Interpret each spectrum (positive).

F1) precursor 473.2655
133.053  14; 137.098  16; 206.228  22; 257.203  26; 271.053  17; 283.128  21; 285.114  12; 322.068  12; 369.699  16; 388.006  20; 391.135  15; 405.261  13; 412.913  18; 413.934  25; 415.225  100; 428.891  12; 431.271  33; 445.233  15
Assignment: Tentative composition C26H37N2O6+. Some main peaks are unassigned, so the spectrum may be mixed. It comes off at 1.9 min.

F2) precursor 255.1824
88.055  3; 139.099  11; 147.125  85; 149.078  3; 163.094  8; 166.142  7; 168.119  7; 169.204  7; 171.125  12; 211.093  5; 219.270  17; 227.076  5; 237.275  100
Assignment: Small ions: 171.125 C7H15N4O+, 147.125 C5H15N4O+. No confident formula. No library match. It comes off at 2.4 min.

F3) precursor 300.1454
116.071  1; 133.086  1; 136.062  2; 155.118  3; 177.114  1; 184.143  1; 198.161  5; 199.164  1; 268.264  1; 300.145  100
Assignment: Small ions: 155.118 C8H15N2O+, 136.062 C5H6N5+, 133.086 C6H13O3+, 116.071 C5H10NO2+. Commonly read as 136.062 (protonated adenine), 133.086 (polyethylene glycol unit), though other structures fit. No confident formula. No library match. It comes off at 2.4 min.

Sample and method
Species: Homo sapiens
MS platform: LTQ Orbitrap Velos
Treatment: viral protein NSP10 plasmid
Time: 48 h
Strain: HEK293T
Material: cells
Title: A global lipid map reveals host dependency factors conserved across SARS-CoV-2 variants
